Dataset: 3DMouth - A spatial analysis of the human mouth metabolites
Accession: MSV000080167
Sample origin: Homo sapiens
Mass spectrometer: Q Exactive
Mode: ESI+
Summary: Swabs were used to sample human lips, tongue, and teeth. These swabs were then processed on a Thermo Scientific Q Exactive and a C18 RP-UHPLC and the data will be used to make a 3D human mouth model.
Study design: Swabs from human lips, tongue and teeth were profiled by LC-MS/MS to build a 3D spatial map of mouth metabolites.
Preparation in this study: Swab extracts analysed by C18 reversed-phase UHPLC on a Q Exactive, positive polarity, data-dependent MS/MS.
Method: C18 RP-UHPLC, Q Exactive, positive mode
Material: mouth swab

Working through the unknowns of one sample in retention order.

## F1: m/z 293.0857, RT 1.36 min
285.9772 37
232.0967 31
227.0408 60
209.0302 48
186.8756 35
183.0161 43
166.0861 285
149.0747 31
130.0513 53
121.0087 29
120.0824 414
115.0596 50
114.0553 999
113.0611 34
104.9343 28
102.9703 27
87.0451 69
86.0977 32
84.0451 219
Small ions: 130.0513 C5H8NO3+, 114.0553 C5H8NO2+, 87.0451 C4H7O2+, 84.0451 C4H6NO+. Possible markers: 84.0451 (glutamate or glutamine fragment).

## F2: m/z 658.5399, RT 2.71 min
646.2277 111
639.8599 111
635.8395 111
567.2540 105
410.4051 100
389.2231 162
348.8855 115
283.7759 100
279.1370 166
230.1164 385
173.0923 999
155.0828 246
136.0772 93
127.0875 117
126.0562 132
Small ions: 127.0875 C6H11N2O+, 126.0562 C6H8NO2+.

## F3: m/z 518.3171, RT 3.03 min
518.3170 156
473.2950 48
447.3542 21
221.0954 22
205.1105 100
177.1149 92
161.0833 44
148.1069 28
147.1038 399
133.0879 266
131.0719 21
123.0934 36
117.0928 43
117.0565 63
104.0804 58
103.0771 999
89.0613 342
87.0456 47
Ion formula probably C22H48NO12+. This spectrum alone may not be enough to confirm it. Much of the strong signal is not assigned to this ion.

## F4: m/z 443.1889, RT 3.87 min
443.1888 999 C19H32NaO10+ (precursor)
429.2681 11
385.2436 11
341.2166 12
283.1154 21 C12H20NaO6+
257.0994 53 C10H18NaO6+
187.0962 12
177.1122 29 C8H17O4+
155.0702 13
149.0711 31
148.1049 12
147.1015 167 C7H15O3+
133.0860 96
129.0912 12
123.0919 72
117.0912 26 C6H13O2+
104.0790 31
103.0758 505 C5H11O2+
89.0603 139 C4H9O2+
87.0446 36 C4H7O2+
C19H32NaO10+; most likely C19H32O10 as [M+Na]+. No structure assigned. Another ion of the same compound would help confirm this.

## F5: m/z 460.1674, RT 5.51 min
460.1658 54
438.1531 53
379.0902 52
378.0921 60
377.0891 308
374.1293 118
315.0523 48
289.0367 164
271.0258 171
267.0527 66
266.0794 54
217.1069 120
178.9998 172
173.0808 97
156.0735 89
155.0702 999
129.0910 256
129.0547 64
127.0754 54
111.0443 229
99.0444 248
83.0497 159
Small ions: 83.0497 C5H7O+.

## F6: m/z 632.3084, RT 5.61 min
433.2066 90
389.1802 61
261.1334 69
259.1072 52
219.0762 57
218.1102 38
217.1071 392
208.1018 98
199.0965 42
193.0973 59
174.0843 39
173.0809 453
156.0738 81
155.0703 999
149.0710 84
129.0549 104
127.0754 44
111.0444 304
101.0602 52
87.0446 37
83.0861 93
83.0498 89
Small ions: 83.0861 C6H11+, 83.0498 C5H7O+.

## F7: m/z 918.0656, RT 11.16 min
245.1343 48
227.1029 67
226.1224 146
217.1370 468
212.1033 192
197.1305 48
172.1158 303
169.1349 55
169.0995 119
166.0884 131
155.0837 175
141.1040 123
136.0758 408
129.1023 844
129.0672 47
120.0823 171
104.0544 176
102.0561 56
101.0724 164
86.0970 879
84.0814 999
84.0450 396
Small ions: 169.1349 C9H17N2O+, 102.0561 C4H8NO2+, 86.0970 C5H12N+, 84.0814 C5H10N+, 84.0450 C4H6NO+. Possible markers: 86.0970 (leucine or isoleucine immonium), 84.0814 (lysine or pipecolate immonium), 84.0450 (glutamate or glutamine fragment).
